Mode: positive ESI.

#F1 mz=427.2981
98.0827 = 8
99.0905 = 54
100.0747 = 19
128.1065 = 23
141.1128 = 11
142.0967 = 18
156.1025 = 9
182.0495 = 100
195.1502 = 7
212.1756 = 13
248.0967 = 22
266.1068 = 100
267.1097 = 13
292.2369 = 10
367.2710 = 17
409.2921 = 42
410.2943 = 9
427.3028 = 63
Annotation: C20H39N6O4+; most likely C20H38N6O4 as [M+H]+. No structure assigned. Elutes at 4.8 min.

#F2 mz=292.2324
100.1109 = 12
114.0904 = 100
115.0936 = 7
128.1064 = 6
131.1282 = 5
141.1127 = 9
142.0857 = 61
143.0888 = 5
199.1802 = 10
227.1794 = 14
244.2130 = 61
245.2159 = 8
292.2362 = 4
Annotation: Ranked ion formulas (unconfirmed): C12H30N5O3+ (73% of fragment height). Small ions: 131.1282 C5H15N4+, 100.1109 C6H14N+. Elutes at 4.9 min.

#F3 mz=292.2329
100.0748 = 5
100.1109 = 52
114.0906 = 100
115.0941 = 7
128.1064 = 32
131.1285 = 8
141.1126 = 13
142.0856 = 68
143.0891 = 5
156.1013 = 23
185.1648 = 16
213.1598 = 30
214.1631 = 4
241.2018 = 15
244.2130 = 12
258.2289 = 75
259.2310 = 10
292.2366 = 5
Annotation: Ranked ion formulas (unconfirmed): C12H30N5O3+ (86% of fragment height). Small ions: 131.1285 C5H15N4+, 100.1109 C6H14N+. Elutes at 5.0 min.

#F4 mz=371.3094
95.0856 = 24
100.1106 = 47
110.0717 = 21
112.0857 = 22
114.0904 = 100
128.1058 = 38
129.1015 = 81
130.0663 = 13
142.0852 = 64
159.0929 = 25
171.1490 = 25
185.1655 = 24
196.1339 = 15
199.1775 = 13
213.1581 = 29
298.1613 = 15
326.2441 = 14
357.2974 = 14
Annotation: Small ions: 100.1106 C6H14N+, 95.0856 C7H11+. Elutes at 5.1 min.

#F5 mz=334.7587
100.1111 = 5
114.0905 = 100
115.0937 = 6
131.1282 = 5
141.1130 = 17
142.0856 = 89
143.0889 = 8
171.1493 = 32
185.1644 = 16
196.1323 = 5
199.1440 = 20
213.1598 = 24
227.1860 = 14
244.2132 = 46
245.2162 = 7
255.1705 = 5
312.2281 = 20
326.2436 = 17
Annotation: Small ions: 131.1282 C5H15N4+, 100.1111 C6H14N+. Elutes at 5.2 min.

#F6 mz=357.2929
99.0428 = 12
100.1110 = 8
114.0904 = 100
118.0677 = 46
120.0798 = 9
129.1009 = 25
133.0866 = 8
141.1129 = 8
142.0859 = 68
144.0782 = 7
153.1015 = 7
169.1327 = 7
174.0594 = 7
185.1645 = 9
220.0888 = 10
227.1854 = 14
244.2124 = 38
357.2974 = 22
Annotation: Small ions: 100.1110 C6H14N+. Elutes at 5.3 min.

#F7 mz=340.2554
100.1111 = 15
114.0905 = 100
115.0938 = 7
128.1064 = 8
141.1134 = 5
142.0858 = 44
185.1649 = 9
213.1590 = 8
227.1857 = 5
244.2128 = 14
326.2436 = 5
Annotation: Ranked ion formulas (unconfirmed): C18H34N3O3+ (90% of fragment height). Small ions: 100.1111 C6H14N+. Elutes at 5.5 min.

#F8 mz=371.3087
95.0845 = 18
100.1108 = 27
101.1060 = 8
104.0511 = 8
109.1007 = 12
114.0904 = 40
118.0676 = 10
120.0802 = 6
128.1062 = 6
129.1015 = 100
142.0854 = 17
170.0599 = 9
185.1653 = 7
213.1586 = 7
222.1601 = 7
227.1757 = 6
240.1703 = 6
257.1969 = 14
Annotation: Small ions: 101.1060 C5H13N2+, 100.1108 C6H14N+. Elutes at 5.5 min.

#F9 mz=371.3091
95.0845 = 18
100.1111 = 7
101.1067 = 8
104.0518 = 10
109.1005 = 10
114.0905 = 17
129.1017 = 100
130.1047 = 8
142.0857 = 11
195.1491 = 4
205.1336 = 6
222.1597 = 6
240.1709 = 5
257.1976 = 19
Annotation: Small ions: 101.1067 C5H13N2+, 100.1111 C6H14N+. Elutes at 5.6 min.

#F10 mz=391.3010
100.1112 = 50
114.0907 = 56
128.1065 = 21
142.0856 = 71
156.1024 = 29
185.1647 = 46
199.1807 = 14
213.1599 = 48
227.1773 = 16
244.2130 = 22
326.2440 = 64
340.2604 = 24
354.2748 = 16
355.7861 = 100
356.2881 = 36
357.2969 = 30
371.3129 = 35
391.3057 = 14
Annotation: Small ions: 100.1112 C6H14N+. Elutes at 5.7 min.

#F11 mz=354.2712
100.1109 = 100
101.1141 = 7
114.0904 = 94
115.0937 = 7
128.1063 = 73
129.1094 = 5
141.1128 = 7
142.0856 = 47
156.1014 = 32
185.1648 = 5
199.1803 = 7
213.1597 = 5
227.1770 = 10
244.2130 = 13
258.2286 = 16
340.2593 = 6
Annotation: Ranked ion formulas (unconfirmed): C19H36N3O3+ (86% of fragment height). Small ions: 100.1109 C6H14N+. Elutes at 5.8 min.

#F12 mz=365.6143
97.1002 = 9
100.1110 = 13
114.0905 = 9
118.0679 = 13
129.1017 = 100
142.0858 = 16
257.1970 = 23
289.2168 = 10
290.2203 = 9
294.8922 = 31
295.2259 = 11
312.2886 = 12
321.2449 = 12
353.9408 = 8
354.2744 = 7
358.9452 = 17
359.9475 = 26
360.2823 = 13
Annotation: Small ions: 100.1110 C6H14N+, 97.1002 C7H13+. Elutes at 5.8 min.

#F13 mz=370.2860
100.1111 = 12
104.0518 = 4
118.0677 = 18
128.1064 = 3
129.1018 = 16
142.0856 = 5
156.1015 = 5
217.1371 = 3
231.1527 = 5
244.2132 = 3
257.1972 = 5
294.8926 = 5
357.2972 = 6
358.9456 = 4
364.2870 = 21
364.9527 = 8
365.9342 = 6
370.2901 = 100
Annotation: Small ions: 100.1111 C6H14N+. Elutes at 5.8 min.

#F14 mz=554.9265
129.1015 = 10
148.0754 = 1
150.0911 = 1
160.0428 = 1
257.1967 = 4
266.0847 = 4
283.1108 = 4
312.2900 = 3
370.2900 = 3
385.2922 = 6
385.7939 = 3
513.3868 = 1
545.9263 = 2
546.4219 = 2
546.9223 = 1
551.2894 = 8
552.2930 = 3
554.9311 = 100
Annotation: Not annotated. Elutes at 5.8 min.

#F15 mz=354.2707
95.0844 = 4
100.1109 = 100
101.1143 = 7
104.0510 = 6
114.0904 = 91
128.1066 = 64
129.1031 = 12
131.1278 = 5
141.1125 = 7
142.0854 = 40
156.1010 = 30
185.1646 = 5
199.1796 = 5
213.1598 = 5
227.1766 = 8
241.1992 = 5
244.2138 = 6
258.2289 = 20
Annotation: Ranked ion formulas (unconfirmed): C19H36N3O3+ (88% of fragment height). Small ions: 129.1031 C6H13N2O+, 100.1109 C6H14N+. Elutes at 6.0 min.

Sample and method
Organism or sample type: Photorhabdus or Xenorhabdus
Instrument: impact
Preparation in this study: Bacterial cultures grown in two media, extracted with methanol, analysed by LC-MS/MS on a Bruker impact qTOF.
Extract: methanol
Method: Bruker impact qTOF LC-MS/MS
Material: bacterial culture extract
Project: PhotoXeno Thai screen
Keywords: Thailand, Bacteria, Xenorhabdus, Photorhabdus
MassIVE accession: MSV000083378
